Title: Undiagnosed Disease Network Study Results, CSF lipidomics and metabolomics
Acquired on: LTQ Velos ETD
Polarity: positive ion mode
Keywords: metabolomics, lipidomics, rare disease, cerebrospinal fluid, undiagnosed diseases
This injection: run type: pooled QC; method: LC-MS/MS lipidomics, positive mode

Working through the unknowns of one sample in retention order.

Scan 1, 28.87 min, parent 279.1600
149.0240(100) "C8H5O3+"
219.1878(4)
152.8028(2)
195.7824(1)
Identity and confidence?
Likely formula C16H22O4 ([M+H]+, ion C16H23O4+). Likely class: Benzene and substituted derivatives. (p = 0.78).
Ranked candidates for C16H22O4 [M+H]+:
- Dibutyl phthalate, CCCCOC(=O)c1ccccc1C(=O)OCCCC 0.30
- Diisobutyl phthalate, CC(C)COC(=O)c1ccccc1C(=O)OCC(C)C 0.07
- Octyl hydrogen phthalate, CCCCCCCCOC(=O)c1ccccc1C(=O)O 0.07
- other 0.56

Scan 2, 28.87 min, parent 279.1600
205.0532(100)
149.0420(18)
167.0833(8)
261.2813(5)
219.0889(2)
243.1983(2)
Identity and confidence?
The ion is C16H23O4+. This scan alone may not settle the call. Some main peaks are unassigned, so the spectrum may be mixed.

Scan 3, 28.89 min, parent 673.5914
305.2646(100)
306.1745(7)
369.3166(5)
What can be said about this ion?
The ion is C45H78NaO2+. This scan alone may not settle the call. Some main peaks are unassigned, so the spectrum may be mixed.

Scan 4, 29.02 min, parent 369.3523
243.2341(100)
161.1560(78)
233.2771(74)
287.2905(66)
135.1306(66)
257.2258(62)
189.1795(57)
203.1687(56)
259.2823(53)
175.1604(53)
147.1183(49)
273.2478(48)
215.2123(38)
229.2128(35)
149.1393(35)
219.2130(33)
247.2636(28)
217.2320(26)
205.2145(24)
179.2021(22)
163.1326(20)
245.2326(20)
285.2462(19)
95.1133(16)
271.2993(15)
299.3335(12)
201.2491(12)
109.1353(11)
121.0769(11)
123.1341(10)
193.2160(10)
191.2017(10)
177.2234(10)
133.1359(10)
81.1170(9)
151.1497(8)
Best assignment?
The ion is C27H45+. This scan alone may not settle the call. Some main peaks are unassigned, so the spectrum may be mixed.

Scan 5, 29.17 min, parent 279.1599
149.0240(100) "C8H5O3+"
279.1559(9)
219.1869(4)
197.1733(2)
174.0648(2)
191.1105(2)
Identity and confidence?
Likely formula C16H22O4 ([M+H]+, ion C16H23O4+). Likely class: Benzene and substituted derivatives. (p = 0.78).
Ranked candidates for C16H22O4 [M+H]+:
- Dibutyl phthalate, CCCCOC(=O)c1ccccc1C(=O)OCCCC 0.30
- Diisobutyl phthalate, CC(C)COC(=O)c1ccccc1C(=O)OCC(C)C 0.08
- Octyl hydrogen phthalate, CCCCCCCCOC(=O)c1ccccc1C(=O)O 0.07
- other 0.55

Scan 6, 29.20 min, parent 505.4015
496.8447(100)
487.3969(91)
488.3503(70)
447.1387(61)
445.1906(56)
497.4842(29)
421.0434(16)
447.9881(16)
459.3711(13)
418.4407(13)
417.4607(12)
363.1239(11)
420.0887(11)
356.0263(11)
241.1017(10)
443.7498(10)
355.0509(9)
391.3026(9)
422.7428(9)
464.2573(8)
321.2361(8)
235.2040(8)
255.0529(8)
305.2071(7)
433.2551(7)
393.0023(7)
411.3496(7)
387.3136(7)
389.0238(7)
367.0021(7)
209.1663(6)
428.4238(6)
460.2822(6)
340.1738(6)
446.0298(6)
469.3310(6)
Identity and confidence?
Best ion formula, uncertain: C30H53N2O4+. This scan alone may not settle the call.

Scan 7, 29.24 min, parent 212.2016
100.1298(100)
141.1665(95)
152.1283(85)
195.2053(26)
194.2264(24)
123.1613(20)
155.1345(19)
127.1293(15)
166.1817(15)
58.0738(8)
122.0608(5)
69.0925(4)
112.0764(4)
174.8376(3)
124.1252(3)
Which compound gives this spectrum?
Best ion formula, uncertain: C13H26NO+. This scan alone may not settle the call.

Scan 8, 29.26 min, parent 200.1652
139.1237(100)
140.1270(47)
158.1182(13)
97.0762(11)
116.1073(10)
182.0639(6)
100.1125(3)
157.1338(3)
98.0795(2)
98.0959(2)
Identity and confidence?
Best ion formula, uncertain: C11H22NO2+. The call may need more than this one scan.

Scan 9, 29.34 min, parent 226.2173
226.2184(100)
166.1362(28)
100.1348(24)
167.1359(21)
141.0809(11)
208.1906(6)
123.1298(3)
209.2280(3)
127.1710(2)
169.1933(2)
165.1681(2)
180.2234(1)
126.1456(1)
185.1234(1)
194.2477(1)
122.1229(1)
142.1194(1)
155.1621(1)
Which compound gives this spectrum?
Best ion formula, uncertain: C14H28NO+. This scan alone may not settle the call.

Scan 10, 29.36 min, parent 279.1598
149.0239(100) "C8H5O3+"
219.1853(3)
153.9834(2)
219.9075(2)
166.1617(2)
Which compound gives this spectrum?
Likely formula C16H22O4 ([M+H]+, ion C16H23O4+). Likely class: Benzene and substituted derivatives. (p = 0.78).
Ranked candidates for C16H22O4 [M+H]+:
- Dibutyl phthalate, CCCCOC(=O)c1ccccc1C(=O)OCCCC 0.30
- Diisobutyl phthalate, CC(C)COC(=O)c1ccccc1C(=O)OCC(C)C 0.07
- Octyl hydrogen phthalate, CCCCCCCCOC(=O)c1ccccc1C(=O)O 0.07
- other 0.56

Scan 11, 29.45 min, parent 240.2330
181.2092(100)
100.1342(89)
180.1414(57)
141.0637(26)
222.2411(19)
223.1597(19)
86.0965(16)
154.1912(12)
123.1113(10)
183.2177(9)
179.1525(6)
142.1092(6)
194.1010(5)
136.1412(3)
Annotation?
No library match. No confident formula. Low-mass fragments fit 86.0965 C5H12N+. Commonly read as 86.0965 (leucine or isoleucine immonium), though other structures fit.

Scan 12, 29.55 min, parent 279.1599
149.0240(100) "C8H5O3+"
279.1560(8)
219.1842(3)
96.0237(2)
167.9053(2)
125.1533(2)
100.9028(2)
130.0187(2)
162.8721(1)
162.8756(1)
Best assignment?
Likely formula C16H22O4 ([M+H]+, ion C16H23O4+). Likely class: Benzene and substituted derivatives. (p = 0.89).
Ranked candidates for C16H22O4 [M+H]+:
- Diisobutyl phthalate, CC(C)COC(=O)c1ccccc1C(=O)OCC(C)C 0.30
- Dibutyl phthalate, CCCCOC(=O)c1ccccc1C(=O)OCCCC 0.07
- Octyl hydrogen phthalate, CCCCCCCCOC(=O)c1ccccc1C(=O)O 0.07
- 2-Methyl butyl propyl phthalate, CCCOC(=O)c1ccccc1C(=O)OCC(C)CC 0.03
- other 0.53

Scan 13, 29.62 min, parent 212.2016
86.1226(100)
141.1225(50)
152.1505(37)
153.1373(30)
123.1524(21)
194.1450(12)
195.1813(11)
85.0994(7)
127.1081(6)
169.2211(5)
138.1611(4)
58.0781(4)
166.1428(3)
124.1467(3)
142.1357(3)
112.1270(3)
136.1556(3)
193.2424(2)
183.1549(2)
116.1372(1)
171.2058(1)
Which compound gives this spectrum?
Best ion formula, uncertain: C13H26NO+. This scan alone may not settle the call.

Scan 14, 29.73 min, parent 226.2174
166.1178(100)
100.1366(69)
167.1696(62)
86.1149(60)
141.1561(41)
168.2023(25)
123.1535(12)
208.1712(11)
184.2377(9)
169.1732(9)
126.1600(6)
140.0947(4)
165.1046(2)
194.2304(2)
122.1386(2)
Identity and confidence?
Best ion formula, uncertain: C14H28NO+. This scan alone may not settle the call.

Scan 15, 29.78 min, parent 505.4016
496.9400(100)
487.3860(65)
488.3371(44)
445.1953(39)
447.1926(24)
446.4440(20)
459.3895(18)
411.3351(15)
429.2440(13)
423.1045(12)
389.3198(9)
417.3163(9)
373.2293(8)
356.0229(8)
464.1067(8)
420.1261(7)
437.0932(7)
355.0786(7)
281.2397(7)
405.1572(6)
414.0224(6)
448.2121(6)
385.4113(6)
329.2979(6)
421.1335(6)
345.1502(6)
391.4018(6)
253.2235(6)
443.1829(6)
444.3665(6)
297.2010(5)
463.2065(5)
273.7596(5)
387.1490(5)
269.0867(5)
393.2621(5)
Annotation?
Best ion formula, uncertain: C30H53N2O4+. This scan alone may not settle the call.

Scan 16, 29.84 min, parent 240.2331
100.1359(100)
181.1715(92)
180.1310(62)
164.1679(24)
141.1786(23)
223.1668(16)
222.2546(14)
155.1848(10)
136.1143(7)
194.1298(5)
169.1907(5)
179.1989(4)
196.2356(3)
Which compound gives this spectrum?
Best ion formula, uncertain: C15H30NO+. This scan alone may not settle the call.
